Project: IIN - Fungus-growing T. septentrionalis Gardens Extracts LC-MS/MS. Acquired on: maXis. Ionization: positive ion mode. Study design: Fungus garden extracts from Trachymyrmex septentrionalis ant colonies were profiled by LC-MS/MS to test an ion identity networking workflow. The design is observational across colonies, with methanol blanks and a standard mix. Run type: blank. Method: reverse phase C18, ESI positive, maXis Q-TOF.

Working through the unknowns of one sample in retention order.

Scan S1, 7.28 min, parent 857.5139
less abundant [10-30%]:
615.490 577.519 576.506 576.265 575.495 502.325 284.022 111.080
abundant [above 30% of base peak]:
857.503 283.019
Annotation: Likely the lipid PI 34:2 (C43H79O13P, [M+Na]+).
Assigned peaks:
  m/z 111.080 C7H11O+

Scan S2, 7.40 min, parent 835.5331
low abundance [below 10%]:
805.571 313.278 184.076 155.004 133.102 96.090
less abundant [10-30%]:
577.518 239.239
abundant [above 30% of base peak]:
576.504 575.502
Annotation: A weak lead: PI 34:2, C43H79O13P, [M+H]+.
Assigned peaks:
  m/z 577.518 C37H69O4+
  m/z 575.502 C37H67O4+
  m/z 239.239 C16H31O+

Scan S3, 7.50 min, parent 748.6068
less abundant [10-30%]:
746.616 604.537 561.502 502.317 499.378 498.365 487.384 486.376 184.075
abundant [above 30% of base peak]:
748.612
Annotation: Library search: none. Formula: undetermined.

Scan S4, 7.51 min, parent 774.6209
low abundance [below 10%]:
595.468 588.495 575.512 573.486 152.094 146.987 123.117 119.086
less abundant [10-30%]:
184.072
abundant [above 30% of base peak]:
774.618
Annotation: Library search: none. Formula: undetermined. By mass alone: 123.117 C9H15+, 119.086 C9H11+.

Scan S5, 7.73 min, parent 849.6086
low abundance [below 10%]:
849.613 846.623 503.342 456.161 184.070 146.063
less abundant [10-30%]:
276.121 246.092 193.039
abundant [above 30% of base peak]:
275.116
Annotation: A weak lead: PC 40:7, C48H82NO8P, [M+NH4]+.
Assigned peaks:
  m/z 849.613 C48H86N2O8P+ (precursor)
  m/z 246.092 C17H12NO+

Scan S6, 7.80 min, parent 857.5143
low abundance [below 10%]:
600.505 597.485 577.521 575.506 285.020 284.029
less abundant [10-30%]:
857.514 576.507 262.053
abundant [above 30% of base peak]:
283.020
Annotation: Ion C43H79NaO13P+, likely [M+Na]+ of C43H79O13P; structure open.
Assigned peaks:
  m/z 857.514 C43H79NaO13P+ (precursor)
  m/z 575.506 C37H67O4+

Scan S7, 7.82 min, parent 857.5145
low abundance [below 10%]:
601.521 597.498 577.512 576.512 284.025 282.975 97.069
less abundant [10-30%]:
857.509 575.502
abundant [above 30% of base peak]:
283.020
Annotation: Ion C43H79NaO13P+, likely [M+Na]+ of C43H79O13P; structure open.

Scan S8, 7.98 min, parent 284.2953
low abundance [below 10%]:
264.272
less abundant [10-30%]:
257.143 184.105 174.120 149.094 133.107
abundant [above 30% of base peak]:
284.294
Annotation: Ion formula probably C18H38NO+.

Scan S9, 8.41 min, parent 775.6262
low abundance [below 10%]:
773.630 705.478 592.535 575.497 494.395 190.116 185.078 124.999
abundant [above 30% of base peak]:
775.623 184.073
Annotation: Likely the lipid SM 38:1;O3 (C43H88N2O7P, [M]+).
Assigned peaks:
  m/z 775.623 C43H88N2O7P+ (precursor)
  m/z 184.073 C5H15NO4P+

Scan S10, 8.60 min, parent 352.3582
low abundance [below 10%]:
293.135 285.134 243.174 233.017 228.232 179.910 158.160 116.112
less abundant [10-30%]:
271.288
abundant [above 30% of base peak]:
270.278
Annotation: Ion C23H46NO+, likely [M+H]+ of C23H45NO; structure open. A better scan would help confirm this.
Possible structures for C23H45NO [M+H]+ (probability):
  N-cyclohexylheptadecanamide, CCCCCCCCCCCCCCCCC(=O)NC1CCCCC1 0.23
  CCCCCCCCCCCCCCCC(=O)N(C)C1CCCCC1 (in silico) 0.03
  not listed 0.74
Assigned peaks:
  m/z 270.278 C17H36NO+
  m/z 228.232 C14H30NO+

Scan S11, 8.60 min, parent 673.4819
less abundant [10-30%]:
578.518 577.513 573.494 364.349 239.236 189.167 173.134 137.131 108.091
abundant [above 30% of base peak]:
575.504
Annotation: Ion C37H70O8P+, likely [M+H]+ of C37H69O8P; structure open. Much of the strong signal is not assigned to this ion.

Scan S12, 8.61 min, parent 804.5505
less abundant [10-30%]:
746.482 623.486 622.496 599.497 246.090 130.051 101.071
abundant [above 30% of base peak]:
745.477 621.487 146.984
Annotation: Ion C44H80NNaO8P+, likely [M+Na]+ of C44H80NO8P; structure open. Likely class: Glycerophospholipids.
Assigned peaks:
  m/z 745.477 C41H71NaO8P+
  m/z 146.984 C4H4O4P+
  m/z 130.051 C5H8NO3+

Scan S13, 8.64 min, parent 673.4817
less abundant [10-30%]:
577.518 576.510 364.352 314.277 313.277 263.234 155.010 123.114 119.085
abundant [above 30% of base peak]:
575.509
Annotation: Ion formula probably C37H70O8P+. A better scan would help confirm this.

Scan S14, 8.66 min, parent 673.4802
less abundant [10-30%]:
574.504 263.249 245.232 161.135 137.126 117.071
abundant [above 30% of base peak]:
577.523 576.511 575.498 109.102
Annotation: Ion formula probably C37H70O8P+. Much of the strong signal is not assigned to this ion.

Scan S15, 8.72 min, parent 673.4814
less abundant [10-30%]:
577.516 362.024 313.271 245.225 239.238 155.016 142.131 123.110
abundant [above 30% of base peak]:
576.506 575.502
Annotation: A weak lead: PA 34:2, C37H69O8P, [M+H]+.
Assigned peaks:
  m/z 577.516 C37H69O4+
  m/z 575.502 C37H67O4+
  m/z 313.271 C19H37O3+
  m/z 245.225 C18H29+
  m/z 239.238 C16H31O+

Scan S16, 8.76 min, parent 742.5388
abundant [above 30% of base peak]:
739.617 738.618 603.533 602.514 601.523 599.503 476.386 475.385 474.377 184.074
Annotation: Composition C41H77NO8P+; not identified further.
Assigned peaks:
  m/z 603.533 C39H71O4+
  m/z 602.514 C38H68NO4+
  m/z 601.523 C39H69O4+
  m/z 599.503 C39H67O4+
  m/z 476.386 C26H55NO4P+

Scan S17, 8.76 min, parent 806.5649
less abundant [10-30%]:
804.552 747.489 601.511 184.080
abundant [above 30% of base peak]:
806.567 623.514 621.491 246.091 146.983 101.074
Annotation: A weak lead: PC O-36:4;O, C44H82NO8P, [M+Na]+.
Assigned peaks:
  m/z 806.567 C44H82NNaO8P+ (precursor)
  m/z 747.489 C41H73NaO8P+
  m/z 621.491 C41H65O4+
  m/z 246.091 C17H12NO+
  m/z 146.983 C4H4O4P+

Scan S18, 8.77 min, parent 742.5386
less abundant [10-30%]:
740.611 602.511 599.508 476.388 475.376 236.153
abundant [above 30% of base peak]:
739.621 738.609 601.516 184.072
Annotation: Composition C41H77NO8P+; not identified further.

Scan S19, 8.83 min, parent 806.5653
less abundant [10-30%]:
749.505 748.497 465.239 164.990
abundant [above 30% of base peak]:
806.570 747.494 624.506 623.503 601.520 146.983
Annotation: Ion formula probably C44H82NNaO8P+.
Assigned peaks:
  m/z 806.570 C44H82NNaO8P+ (precursor)
  m/z 749.505 C41H75NaO8P+
  m/z 747.494 C41H73NaO8P+
  m/z 465.239 C23H39NaO6P+

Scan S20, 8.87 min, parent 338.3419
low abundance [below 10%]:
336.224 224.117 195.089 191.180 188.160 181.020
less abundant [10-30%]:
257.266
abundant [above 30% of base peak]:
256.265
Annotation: Ion formula probably C22H44NO+.
Possible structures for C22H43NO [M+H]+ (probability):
  N-cyclohexylhexadecanamide, CCCCCCCCCCCCCCCC(=O)NC1CCCCC1 0.16
  not listed 0.84
Assigned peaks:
  m/z 256.265 C16H34NO+

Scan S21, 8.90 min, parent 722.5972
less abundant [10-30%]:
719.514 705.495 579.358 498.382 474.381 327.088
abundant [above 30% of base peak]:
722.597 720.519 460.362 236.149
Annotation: Ion formula probably C43H80NO7+. A better scan would help confirm this.

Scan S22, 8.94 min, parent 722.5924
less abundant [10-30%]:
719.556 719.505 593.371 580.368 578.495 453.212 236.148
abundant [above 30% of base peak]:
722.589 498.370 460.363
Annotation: Ion formula probably C43H80NO7+.

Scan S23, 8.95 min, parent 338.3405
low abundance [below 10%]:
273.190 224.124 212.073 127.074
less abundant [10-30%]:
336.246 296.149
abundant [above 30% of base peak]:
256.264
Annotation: Ion C22H44NO+, likely [M+H]+ of C22H43NO; structure open.
Possible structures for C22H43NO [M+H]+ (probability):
  N-cyclohexylhexadecanamide, CCCCCCCCCCCCCCCC(=O)NC1CCCCC1 0.31
  not listed 0.69
Assigned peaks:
  m/z 256.264 C16H34NO+

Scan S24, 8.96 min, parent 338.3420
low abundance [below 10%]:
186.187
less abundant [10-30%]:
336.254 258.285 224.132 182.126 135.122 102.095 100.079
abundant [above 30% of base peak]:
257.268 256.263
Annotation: Composition C22H44NO+; not identified further. A better scan would help confirm this. Much of the strong signal is not assigned to this ion.

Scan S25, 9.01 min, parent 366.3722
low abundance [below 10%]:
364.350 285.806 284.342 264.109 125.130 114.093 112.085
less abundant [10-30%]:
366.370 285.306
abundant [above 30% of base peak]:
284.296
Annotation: [M+H]+ of C24H47NO; probably N-cyclohexyloctadecanamide, CCCCCCCCCCCCCCCCCC(=O)NC1CCCCC1 or a near isomer. A better scan would help confirm this.
Possible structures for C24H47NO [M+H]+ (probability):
  N-cyclohexyloctadecanamide, CCCCCCCCCCCCCCCCCC(=O)NC1CCCCC1 0.71
  not listed 0.29
Assigned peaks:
  m/z 366.370 C24H48NO+ (precursor)
  m/z 284.296 C18H38NO+
  m/z 114.093 C6H12NO+

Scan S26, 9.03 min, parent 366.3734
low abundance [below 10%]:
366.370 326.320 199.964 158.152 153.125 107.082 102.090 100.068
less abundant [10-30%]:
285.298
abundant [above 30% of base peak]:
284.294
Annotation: Ion formula probably C24H48NO+. May be an in-source fragment.
Assigned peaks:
  m/z 366.370 C24H48NO+ (precursor)
  m/z 284.294 C18H38NO+
  m/z 102.090 C5H12NO+

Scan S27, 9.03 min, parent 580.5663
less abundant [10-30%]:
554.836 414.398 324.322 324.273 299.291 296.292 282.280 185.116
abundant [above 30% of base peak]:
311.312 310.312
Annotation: Ion formula probably C37H74NO3+.
Assigned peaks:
  m/z 310.312 C20H40NO+
  m/z 296.292 C19H38NO+
  m/z 282.280 C18H36NO+
  m/z 185.116 C10H17O3+

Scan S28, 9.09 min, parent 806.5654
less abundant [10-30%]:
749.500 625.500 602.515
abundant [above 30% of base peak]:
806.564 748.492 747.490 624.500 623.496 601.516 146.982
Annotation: Ion formula probably C44H82NNaO8P+.
Assigned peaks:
  m/z 806.564 C44H82NNaO8P+ (precursor)
  m/z 747.490 C41H73NaO8P+
  m/z 146.982 C2H5NaO4P+

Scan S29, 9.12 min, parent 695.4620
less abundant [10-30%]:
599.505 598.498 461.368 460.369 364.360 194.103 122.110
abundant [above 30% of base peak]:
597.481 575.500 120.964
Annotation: Ion formula probably C37H69NaO8P+. A better scan would help confirm this.

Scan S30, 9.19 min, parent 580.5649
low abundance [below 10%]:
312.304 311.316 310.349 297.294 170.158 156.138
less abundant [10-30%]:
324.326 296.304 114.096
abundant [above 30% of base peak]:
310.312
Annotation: Ion formula probably C37H74NO3+.
Assigned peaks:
  m/z 324.326 C21H42NO+
  m/z 310.312 C20H40NO+
  m/z 156.138 C9H18NO+

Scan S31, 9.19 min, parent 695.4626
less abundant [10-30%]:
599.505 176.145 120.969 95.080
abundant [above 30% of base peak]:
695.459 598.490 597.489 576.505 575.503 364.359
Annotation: Likely the lipid PA 34:2 (C37H69O8P, [M+Na]+).
Assigned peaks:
  m/z 695.459 C37H69NaO8P+ (precursor)
  m/z 599.505 C37H68NaO4+
  m/z 597.489 C37H66NaO4+
  m/z 575.503 C35H68NaO4+
  m/z 120.969 C2H2O4P+

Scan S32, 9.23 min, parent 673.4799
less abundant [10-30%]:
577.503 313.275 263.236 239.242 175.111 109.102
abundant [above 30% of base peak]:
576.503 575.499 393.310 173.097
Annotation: Ion C37H70O8P+, likely [M+H]+ of C37H69O8P; structure open.
Assigned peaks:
  m/z 575.499 C37H67O4+
  m/z 393.310 C21H46O4P+
  m/z 313.275 C19H37O3+
  m/z 263.236 C18H31O+
  m/z 175.111 C12H15O+
  m/z 173.097 C12H13O+
  m/z 109.102 C8H13+

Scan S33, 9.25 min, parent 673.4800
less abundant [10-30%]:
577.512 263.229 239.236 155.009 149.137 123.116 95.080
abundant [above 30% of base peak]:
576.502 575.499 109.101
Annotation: Ion C37H70O8P+, likely [M+H]+ of C37H69O8P; structure open. Likely class: Glycerophospholipids.
Assigned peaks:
  m/z 575.499 C37H67O4+
  m/z 239.236 C16H31O+
  m/z 155.009 C3H8O5P+
  m/z 123.116 C9H15+
  m/z 109.101 C8H13+

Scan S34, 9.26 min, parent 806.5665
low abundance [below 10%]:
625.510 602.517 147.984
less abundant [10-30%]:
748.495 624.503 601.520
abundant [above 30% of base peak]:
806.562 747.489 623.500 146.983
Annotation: Ion formula probably C44H82NNaO8P+.
Assigned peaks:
  m/z 806.562 C44H82NNaO8P+ (precursor)
  m/z 747.489 C41H73NaO8P+
